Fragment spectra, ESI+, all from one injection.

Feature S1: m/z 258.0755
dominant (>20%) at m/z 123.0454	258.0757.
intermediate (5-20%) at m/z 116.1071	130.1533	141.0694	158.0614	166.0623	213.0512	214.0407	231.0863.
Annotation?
Ion formula probably C14H12NO4+. Retention time: 3.3 min.

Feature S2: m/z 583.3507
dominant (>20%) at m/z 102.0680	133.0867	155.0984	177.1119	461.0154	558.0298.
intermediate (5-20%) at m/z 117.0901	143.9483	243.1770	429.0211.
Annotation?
By mass alone: 133.0867 C6H13O3+. Retention time: 4.1 min.

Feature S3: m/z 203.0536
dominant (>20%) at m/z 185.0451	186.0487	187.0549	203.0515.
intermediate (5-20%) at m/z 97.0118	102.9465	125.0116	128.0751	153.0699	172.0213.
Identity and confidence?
[M+H]+ of C12H10OS, probably Diphenylsulfoxide, [O-][S+](c1ccccc1)c1ccccc1. This scan alone may not settle the call. Retention time: 4.2 min.
Ranked candidates for C12H10OS [M+H]+: Diphenylsulfoxide, [O-][S+](c1ccccc1)c1ccccc1 (88%); other (12%)

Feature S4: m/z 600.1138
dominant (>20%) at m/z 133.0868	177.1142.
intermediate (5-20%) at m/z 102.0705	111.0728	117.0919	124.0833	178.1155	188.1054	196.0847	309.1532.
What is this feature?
By mass alone: 133.0868 C6H13O3+, 117.0919 C6H13O2+. Retention time: 4.4 min.

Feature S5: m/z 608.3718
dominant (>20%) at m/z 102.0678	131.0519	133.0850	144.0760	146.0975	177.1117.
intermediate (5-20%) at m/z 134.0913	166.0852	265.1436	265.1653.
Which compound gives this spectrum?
By mass alone: 146.0975 C10H12N+, 144.0760 C5H10N3O2+. Retention time: 4.4 min.

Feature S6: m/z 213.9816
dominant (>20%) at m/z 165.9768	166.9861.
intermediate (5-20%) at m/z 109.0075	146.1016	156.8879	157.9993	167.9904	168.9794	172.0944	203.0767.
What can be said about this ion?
Ion formula probably C8H8NS3+. This spectrum alone may not be enough to confirm it. Retention time: 5.6 min.
Ranked candidates for C8H7NS3 [M+H]+: 2-(methyldisulfanyl)-1,3-benzothiazole, CSSc1nc2ccccc2s1 (38%); other (62%)

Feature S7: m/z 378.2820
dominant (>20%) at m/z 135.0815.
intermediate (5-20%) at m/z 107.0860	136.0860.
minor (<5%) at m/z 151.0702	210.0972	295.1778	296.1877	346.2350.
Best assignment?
By mass alone: 135.0815 C9H11O+, 107.0860 C8H11+. Ranked ion formulas (unconfirmed): C23H40NOS+ 0.15; C19H40NO6+ 0.14. Retention time: 6.0 min.

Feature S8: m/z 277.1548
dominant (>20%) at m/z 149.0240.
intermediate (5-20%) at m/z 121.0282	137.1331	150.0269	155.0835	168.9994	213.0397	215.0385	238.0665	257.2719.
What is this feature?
C15H21N2O3+; most likely C15H20N2O3 as [M+H]+. No structure assigned. Retention time: 6.5 min.

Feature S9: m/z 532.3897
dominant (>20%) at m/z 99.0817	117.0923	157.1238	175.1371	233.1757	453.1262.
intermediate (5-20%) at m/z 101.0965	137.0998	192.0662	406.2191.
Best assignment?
By mass alone: 117.0923 C6H13O2+, 99.0817 C6H11O+. Retention time: 7.3 min.

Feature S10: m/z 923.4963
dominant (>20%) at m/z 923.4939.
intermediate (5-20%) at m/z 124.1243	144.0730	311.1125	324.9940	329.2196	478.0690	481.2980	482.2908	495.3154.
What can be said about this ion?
Ion formula probably C46H76NaO17+. Retention time: 7.4 min.

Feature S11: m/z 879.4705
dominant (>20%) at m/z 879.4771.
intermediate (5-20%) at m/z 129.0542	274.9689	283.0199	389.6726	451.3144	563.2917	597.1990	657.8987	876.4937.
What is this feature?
Ion formula probably C44H72NaO16+. Retention time: 7.4 min.

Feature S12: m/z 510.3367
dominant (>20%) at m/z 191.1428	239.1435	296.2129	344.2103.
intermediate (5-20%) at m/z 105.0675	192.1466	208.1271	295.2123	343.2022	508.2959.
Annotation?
Ion formula probably C35H44NO2+. This scan alone may not settle the call. Retention time: 7.4 min.

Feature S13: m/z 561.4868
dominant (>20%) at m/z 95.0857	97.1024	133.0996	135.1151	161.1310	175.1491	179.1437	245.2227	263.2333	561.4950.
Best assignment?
By mass alone: 97.1024 C7H13+, 95.0857 C7H11+. Retention time: 7.5 min.

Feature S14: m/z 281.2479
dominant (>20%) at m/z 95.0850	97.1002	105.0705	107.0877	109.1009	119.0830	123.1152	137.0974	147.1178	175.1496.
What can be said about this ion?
Main product ions: 105.0705 C8H9+, 95.0850 C7H11+. Ion formula C18H33O2+; adduct and structure open. Retention time: 7.5 min.

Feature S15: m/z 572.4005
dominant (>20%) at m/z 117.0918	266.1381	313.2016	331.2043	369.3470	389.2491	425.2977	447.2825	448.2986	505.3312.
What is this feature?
By mass alone: 117.0918 C6H13O2+. Retention time: 7.5 min.

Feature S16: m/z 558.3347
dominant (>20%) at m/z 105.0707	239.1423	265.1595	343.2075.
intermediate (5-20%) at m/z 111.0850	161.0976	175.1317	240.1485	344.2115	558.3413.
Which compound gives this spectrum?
By mass alone: 105.0707 C8H9+. Retention time: 7.5 min.

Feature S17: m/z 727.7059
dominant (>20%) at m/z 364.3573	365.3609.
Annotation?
Possibly a dimer of the ion at 364.3573. Ranked ion formulas (unconfirmed): C48H91N2O2+ 0.64. Retention time: 8.4 min.

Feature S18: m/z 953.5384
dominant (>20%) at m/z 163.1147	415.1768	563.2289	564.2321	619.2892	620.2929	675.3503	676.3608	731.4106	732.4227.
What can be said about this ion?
Ion formula probably C57H77O12+. Retention time: 9.2 min.

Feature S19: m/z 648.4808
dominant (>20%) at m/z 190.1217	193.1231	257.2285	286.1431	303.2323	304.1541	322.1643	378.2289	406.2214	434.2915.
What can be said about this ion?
Ranked ion formulas (unconfirmed): C38H66NO7+ 0.59. Top candidate: [M+H]+ of C38H65NO7. Retention time: 9.3 min.

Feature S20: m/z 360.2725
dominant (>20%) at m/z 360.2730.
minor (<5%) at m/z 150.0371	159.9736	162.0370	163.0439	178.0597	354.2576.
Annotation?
Peaks explained: 162.0370 C9H8NS+, 150.0371 C8H8NS+. Ion formula probably C23H38NS+. Retention time: 9.7 min.
Ranked candidates for C23H37NS [M+H]+: 2-hexadecyl-1,3-benzothiazole, CCCCCCCCCCCCCCCCc1nc2ccccc2s1 (42%); other (58%)

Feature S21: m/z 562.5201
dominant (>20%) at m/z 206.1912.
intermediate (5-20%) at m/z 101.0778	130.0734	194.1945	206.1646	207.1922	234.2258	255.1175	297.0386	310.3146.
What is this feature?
C36H68NO3+; most likely C36H67NO3 as [M+H]+. No structure assigned. Retention time: 9.9 min.

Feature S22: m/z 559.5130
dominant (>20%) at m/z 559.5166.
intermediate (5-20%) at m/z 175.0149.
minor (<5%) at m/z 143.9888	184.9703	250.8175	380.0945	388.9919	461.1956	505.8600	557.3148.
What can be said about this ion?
Ion formula probably C34H68N2NaO2+. Another ion of the same compound would help confirm this. Retention time: 10.4 min.

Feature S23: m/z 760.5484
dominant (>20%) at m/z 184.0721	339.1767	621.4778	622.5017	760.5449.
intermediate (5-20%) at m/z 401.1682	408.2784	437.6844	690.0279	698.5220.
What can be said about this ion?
Ion formula probably C41H79NO9P+. Retention time: 11.1 min.

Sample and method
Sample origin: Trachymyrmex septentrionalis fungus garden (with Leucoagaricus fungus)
Mass spectrometer: maXis
Setting: Georgia (colony collection site)
Health: healthy
Material: fungus garden
Method: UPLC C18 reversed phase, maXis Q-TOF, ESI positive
Extract: dichloromethane-methanol 2:1
Latitude and longitude as deposited: 33.08 N, 81.77 W
Project: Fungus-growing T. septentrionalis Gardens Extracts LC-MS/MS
Tags: Trachymyrmex septentrionalis
